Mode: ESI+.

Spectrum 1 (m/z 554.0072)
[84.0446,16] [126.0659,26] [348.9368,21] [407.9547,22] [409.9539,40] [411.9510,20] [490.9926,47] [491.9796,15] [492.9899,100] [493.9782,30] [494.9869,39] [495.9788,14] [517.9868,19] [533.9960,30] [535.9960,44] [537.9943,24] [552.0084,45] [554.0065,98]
Precursor loses H2O to 535.9960, 2 H2O to 517.9868. Fragments with one fitting formula: 84.0446 C4H6NO+. Often a marker: 84.0446 (glutamate or glutamine fragment); isomers are possible. Elutes at 5.0 min.

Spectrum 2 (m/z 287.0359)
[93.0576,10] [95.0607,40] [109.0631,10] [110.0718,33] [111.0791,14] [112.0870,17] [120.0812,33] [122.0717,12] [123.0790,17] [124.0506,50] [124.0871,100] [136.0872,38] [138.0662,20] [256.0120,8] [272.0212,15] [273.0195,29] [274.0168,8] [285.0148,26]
Fragments with one fitting formula: 120.0812 C8H10N+, 95.0607 C5H7N2+. Often a marker: 120.0812 (phenylalanine immonium); isomers are possible. Candidate ion formulas, none certain: C10H12ClN4O2S+ (84% of fragment height). Elutes at 5.1 min.

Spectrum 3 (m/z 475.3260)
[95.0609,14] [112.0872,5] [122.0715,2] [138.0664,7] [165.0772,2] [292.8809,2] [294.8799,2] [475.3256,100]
[M+Na]+ of C24H44N4O4, probably O=C1CCCCCNC(=O)CCCCCNC(=O)CCCCCNC(=O)CCCCCN1. Likely class: Lactams. This ion alone may not settle the call. Estimated probability 0.73. Elutes at 5.1 min.
Assigned peaks: 95.0609 C5H7N2+ | 112.0872 C5H10N3+ | 122.0715 C6H8N3+ | 138.0664 C6H8N3O+ | 165.0772 C7H9N4O+ | 475.3256 C24H44N4NaO4+ (precursor)

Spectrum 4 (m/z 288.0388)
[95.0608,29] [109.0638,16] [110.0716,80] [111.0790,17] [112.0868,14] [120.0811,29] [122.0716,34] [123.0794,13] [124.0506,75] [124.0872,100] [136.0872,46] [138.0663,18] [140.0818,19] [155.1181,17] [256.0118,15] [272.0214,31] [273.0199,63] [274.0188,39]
Precursor loses CH4O to 256.0118. Fragments with one fitting formula: 95.0608 C5H7N2+. Elutes at 5.1 min.

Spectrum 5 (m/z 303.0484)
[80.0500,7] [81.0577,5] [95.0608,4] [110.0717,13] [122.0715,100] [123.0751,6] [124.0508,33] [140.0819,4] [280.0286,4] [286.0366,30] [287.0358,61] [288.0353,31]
Tentative composition C13H17BrN2Na+. This ion alone may not settle the call. Some main peaks are unassigned, so the spectrum may be mixed. Elutes at 5.1 min.

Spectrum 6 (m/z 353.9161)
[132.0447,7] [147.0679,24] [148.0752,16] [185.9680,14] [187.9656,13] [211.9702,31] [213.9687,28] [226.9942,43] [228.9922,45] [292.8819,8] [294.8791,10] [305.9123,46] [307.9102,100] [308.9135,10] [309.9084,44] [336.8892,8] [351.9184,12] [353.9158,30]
Likely inorganic or metal-containing ion. Estimated probability 0.80. Elutes at 5.1 min.

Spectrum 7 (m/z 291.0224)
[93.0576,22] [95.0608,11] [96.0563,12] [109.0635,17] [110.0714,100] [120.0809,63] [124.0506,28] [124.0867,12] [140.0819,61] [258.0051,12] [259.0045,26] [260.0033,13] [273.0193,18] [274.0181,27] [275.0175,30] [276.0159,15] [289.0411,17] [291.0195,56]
No confident match or formula. Elutes at 5.1 min.

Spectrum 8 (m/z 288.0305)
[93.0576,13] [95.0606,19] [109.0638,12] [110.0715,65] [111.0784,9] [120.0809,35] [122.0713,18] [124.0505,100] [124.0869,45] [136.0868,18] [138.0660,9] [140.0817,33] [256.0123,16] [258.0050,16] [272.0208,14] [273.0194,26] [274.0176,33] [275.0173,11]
Candidate ion formulas, none certain: C11H12Cl2N3O2+ (78% of fragment height). Top candidate: [M+H]+ of C11H11Cl2N3O2. If C11H12Cl2N3O2+: fragments: 140.0817 C6H10N3O+, 138.0660 C6H8N3O+, 136.0868 C7H10N3+, 124.0869 C6H10N3+, 124.0505 C5H6N3O+, 122.0713 C6H8N3+, 120.0809 C8H10N+, 110.0715 C5H8N3+, 95.0606 C5H7N2+. Elutes at 5.1 min.

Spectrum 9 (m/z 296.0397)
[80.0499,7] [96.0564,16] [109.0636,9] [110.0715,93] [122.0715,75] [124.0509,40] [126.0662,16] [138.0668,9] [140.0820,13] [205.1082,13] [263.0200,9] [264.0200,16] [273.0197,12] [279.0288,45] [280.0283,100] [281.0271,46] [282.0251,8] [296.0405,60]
Fragments with one fitting formula: 80.0499 C5H6N+. Elutes at 5.1 min.

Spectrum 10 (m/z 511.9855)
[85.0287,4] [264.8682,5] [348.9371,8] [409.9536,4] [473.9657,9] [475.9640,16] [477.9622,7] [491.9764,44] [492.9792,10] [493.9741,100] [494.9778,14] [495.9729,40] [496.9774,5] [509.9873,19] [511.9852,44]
Likely inorganic or metal-containing ion. Estimated probability 0.80. Elutes at 5.2 min.

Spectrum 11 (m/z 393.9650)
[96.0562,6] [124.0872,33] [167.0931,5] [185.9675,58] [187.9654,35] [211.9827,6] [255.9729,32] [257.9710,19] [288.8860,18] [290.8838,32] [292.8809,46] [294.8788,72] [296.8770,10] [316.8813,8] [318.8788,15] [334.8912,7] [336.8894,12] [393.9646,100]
Likely inorganic or metal-containing ion. Estimated probability 0.80. Elutes at 5.2 min.

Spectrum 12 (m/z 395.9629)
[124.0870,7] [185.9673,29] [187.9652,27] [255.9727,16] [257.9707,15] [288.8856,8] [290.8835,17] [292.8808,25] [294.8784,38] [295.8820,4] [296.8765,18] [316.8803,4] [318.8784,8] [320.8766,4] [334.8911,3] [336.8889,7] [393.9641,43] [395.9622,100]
Likely inorganic or metal-containing ion. Estimated probability 0.80. Elutes at 5.3 min.

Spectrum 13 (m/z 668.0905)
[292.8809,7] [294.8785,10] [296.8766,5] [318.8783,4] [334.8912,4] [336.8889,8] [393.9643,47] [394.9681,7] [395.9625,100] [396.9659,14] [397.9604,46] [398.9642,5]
Likely inorganic or metal-containing ion. Estimated probability 0.80. Elutes at 5.3 min.

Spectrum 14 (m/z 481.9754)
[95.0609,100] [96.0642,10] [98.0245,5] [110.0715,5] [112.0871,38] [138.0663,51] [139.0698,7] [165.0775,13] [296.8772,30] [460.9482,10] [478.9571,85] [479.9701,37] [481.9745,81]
Fragments with one fitting formula: 98.0245 C4H4NO2+, 95.0609 C5H7N2+. Elutes at 5.3 min.

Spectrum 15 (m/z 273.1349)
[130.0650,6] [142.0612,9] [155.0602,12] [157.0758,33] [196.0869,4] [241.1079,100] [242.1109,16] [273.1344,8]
Tentative composition C14H17N4O2+. This ion alone may not settle the call. Estimated probability 0.76. Elutes at 5.3 min.
Assigned peaks: 130.0650 C9H8N+ | 142.0612 C5H8N3O2+ | 155.0602 C10H7N2+ | 157.0758 C10H9N2+ | 196.0869 C12H10N3+ (C2H7NO2 lost) | 241.1079 C13H13N4O+ (CH4O lost) | 273.1344 C14H17N4O2+ (precursor)

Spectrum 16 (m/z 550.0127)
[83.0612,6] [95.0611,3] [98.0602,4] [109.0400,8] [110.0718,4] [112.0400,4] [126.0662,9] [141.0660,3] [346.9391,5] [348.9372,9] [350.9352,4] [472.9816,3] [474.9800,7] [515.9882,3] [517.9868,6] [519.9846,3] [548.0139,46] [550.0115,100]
Precursor loses CH4O to 517.9868, C2H5NO2 to 474.9800. Fragments with one fitting formula: 112.0400 C5H6NO2+, 95.0611 C5H7N2+, 83.0612 C4H7N2+. Elutes at 5.3 min.

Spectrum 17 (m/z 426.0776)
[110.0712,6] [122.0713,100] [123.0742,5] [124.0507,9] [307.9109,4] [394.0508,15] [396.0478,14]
Precursor loses CH4O to 394.0508. Elutes at 5.3 min.

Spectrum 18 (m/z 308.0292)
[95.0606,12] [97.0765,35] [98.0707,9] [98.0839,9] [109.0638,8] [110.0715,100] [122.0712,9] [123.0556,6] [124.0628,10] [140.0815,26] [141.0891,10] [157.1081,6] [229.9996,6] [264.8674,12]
Fragments with one fitting formula: 97.0765 C5H9N2+, 95.0606 C5H7N2+. Elutes at 5.3 min.

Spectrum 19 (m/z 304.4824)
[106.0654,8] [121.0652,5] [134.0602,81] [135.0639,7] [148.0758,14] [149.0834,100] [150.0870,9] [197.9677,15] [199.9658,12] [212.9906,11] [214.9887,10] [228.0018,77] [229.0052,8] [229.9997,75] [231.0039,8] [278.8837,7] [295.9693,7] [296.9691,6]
Unknown. Elutes at 5.4 min.

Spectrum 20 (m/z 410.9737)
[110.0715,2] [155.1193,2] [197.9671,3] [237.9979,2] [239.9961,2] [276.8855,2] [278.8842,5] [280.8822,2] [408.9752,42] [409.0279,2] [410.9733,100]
Likely inorganic or metal-containing ion. Estimated probability 0.80. Elutes at 5.4 min.

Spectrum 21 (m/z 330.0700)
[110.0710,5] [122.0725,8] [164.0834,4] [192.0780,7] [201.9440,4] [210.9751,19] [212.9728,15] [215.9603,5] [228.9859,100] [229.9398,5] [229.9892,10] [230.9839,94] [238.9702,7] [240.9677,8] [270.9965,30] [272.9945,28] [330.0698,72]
Likely inorganic or metal-containing ion. Estimated probability 0.80. Elutes at 5.5 min.

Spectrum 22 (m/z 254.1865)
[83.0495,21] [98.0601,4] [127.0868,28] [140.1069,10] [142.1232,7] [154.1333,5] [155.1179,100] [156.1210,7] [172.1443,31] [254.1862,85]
Candidate ion formulas, none certain: C13H24N3O2+ (91% of fragment height). Top candidate: [M+H]+ of C13H23N3O2. If C13H24N3O2+: main product ions: 172.1443 C8H18N3O+, 155.1179 C8H15N2O+, 154.1333 C8H16N3+, 142.1232 C8H16NO+, 140.1069 C8H14NO+, 127.0868 C6H11N2O+, 98.0601 C5H8NO+, 83.0495 C5H7O+. Elutes at 5.5 min.

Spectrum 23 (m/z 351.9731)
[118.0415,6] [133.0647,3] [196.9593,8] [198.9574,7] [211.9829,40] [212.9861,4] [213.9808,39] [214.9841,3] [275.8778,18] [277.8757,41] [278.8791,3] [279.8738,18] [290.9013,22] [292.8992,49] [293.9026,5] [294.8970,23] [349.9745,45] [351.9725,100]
Likely inorganic or metal-containing ion. Estimated probability 0.80. Elutes at 5.5 min.

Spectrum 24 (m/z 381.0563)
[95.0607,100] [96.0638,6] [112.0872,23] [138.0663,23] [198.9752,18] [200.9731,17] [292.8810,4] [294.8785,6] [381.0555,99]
[M+H]+ of C15H17BrN4O3, probably COc1ccc(CC(=NO)C(=O)NCCc2c[nH]cn2)cc1Br. Estimated probability 0.75. Elutes at 5.5 min.
Ranked candidates for C15H17BrN4O3 [M+H]+: 75% COc1ccc(CC(=NO)C(=O)NCCc2c[nH]cn2)cc1Br | 25% none of these
Assigned peaks: 95.0607 C5H7N2+ from *CCc1c[nH]cn1 | 112.0872 C5H10N3+ from *NCCc1c[nH]cn1 | 138.0663 C6H8N3O+ from *C(=O)NCCc1c[nH]cn1 | 198.9752 C8H8BrO+ from *Cc1ccc(OC)c(Br)c1 | 381.0555 C15H18BrN4O3+ (precursor)

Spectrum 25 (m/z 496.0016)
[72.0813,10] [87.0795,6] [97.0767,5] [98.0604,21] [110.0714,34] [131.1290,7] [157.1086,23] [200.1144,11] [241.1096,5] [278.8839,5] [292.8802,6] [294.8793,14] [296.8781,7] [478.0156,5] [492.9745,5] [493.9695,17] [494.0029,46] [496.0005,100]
Fragments with one fitting formula: 131.1290 C5H15N4+, 97.0767 C5H9N2+, 72.0813 C4H10N+. Elutes at 5.6 min.

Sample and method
Sample origin: Pseudoceratina (sponge)
Preparation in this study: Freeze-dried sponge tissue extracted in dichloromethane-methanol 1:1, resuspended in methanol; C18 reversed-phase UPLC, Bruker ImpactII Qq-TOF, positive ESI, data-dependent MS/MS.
This injection: material: frozen sponge tissue; method: C18 reversed phase, positive ESI, Bruker ImpactII Qq-TOF; extract: dichloromethane-methanol (1:1)
Title: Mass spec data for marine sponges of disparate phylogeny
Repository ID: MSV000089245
